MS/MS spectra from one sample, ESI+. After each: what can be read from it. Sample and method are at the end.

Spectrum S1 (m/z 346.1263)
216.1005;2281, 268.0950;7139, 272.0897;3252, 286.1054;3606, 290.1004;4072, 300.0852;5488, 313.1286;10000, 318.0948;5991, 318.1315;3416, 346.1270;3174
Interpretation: Losses from the precursor: CO to 318.1315, C2H4 to 318.0948, C2H6O to 300.0852, C2H4O2 to 286.1054. Fragment formulas: 318.1315 C17H20NO5+, 318.0948 C16H16NO6+, 300.0852 C16H14NO5+, 290.1004 C15H16NO5+, 286.1054 C16H16NO4+, 268.0950 C16H14NO3+. Ion formula probably C18H20NO6+. RT = 9.3 min

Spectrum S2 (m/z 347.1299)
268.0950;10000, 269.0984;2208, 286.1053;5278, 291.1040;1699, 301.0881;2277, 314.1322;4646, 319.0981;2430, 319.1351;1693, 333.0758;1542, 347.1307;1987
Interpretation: Losses from the precursor: CO to 319.1351, C2H4 to 319.0981, C2H6O to 301.0881. RT = 9.3 min

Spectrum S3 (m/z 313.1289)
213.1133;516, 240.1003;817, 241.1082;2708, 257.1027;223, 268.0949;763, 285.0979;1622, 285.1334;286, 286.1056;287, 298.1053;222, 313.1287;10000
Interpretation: Losses from the precursor: CO to 285.1334, C2H4 to 285.0979. Tentative formulas, best first: C14H22N2O4P+ (score 0.09, explains 92%). RT = 9.4 min

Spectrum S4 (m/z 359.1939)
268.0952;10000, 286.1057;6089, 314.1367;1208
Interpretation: Losses from the precursor: C2H7N to 314.1367. Ion formula probably C20H27N2O4+. Much of the strong signal is not assigned to this ion. RT = 9.4 min

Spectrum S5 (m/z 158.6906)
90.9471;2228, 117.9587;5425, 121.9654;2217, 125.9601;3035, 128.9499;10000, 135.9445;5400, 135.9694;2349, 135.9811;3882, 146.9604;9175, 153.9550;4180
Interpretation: Likely inorganic or metal-containing ion. RT = 9.5 min

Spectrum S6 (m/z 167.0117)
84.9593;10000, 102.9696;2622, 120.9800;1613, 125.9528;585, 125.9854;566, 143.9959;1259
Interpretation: Likely inorganic or metal-containing ion. RT = 9.6 min

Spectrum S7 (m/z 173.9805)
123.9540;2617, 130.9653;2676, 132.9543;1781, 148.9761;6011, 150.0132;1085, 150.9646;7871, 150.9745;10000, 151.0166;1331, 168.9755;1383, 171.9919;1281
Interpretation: Likely inorganic or metal-containing ion. RT = 9.8 min

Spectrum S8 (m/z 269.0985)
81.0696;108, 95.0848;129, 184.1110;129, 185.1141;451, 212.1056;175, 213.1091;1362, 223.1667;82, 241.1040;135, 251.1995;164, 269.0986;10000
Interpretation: Not annotated. RT = 9.9 min

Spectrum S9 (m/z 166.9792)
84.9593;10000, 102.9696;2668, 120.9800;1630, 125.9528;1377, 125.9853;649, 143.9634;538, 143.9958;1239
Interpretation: Likely inorganic or metal-containing ion. RT = 10.0 min

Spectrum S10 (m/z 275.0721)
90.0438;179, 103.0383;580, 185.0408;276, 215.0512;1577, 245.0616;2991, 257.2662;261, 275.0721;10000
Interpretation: Losses from the precursor: CH2O to 245.0616, C2H4O2 to 215.0512. Ion formula probably C9H16NaO8+. RT = 10.0 min.
Chance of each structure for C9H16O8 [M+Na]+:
acetyloxymethoxymethoxymethoxymethoxymethyl acetate, CC(=O)OCOCOCOCOCOC(C)=O 0.28
something else 0.72

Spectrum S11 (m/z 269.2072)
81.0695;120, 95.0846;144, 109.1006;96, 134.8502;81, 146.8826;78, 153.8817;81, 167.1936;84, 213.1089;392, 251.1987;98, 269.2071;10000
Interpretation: The ion is C14H30NaO3+. This ion alone may not settle the call. RT = 10.2 min

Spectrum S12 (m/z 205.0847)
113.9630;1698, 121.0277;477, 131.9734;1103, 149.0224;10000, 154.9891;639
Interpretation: Losses from the precursor: C4H8 to 149.0224. Peaks explained: 149.0224 C8H5O3+, 121.0277 C7H5O2+. [M+H-H2O]+ of C12H14O4; best candidate, uncertain: Monobutyl phthalate, CCCCOC(=O)c1ccccc1C(=O)O. RT = 10.5 min.
Chance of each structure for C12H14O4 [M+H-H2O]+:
Monobutyl phthalate, CCCCOC(=O)c1ccccc1C(=O)O 0.68
something else 0.32

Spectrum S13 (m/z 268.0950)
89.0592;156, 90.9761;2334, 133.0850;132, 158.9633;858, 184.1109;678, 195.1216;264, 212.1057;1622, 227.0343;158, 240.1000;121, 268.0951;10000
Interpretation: Ion formula probably C16H14NO3+. RT = 11.0 min

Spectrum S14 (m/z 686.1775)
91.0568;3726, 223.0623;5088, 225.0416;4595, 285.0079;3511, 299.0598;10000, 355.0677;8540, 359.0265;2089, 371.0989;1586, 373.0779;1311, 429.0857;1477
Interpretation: Likely siloxane background ion. RT = 11.1 min

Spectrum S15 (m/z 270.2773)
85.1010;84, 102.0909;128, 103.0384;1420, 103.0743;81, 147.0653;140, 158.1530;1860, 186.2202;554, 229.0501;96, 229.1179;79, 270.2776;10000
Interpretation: The ion is C17H36NO+. This scan alone may not settle the call. RT = 11.1 min.
Chance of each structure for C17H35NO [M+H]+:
N-octylnonanamide, CCCCCCCCNC(=O)CCCCCCCC 0.19
something else 0.81

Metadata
Instrument: Q Exactive
Run type: blank
Dataset: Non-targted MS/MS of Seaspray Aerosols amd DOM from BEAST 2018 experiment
